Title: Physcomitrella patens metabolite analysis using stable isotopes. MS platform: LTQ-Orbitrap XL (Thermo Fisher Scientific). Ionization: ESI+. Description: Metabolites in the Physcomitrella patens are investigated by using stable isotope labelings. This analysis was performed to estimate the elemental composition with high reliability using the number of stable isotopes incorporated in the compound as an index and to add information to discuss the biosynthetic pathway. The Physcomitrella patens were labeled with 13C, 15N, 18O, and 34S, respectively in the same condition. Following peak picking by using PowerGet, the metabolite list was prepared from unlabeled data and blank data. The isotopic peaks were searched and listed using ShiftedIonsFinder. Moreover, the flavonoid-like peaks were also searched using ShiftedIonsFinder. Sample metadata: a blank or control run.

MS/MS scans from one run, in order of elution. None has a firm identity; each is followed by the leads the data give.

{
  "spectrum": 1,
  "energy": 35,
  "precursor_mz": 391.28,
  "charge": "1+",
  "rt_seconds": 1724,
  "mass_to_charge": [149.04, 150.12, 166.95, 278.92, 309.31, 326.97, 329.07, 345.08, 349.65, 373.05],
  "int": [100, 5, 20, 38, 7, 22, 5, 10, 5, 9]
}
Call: Tentative composition C24H39O4+. This scan alone may not settle the call.

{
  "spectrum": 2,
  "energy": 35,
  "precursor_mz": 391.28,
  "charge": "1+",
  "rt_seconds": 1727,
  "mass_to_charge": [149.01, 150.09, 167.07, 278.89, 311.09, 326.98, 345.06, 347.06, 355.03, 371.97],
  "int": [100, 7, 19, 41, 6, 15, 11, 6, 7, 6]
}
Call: Tentative composition C24H39O4+. This scan alone may not settle the call.

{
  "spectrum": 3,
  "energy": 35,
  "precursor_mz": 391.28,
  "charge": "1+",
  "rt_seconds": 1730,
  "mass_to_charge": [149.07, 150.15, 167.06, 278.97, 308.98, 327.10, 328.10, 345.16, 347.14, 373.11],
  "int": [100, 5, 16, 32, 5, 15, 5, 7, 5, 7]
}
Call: Tentative composition C24H39O4+. This scan alone may not settle the call.

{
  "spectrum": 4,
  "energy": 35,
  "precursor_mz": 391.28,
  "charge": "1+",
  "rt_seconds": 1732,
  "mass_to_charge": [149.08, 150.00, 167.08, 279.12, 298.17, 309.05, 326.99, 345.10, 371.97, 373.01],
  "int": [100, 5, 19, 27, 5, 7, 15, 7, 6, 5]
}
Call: Tentative composition C24H39O4+. This scan alone may not settle the call.

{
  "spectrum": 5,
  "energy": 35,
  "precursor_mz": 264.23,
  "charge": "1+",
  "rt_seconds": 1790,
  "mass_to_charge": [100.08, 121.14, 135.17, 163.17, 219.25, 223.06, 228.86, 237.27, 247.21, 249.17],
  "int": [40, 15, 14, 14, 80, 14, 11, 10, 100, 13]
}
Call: Tentative composition C17H30NO+.

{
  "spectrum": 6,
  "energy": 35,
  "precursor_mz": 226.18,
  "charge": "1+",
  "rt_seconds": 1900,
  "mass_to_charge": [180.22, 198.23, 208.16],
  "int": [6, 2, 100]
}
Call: Ion formula C13H24NO2+; adduct and structure open. This ion alone may not settle the call.

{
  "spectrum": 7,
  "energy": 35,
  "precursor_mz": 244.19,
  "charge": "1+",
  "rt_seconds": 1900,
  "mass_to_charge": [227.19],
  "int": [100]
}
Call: Ion formula C13H26NO3+; adduct and structure open. This scan alone may not settle the call.

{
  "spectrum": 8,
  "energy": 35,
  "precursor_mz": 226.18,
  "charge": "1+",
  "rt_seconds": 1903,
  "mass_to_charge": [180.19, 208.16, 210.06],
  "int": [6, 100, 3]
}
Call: Tentative composition C13H24NO2+. This ion alone may not settle the call.
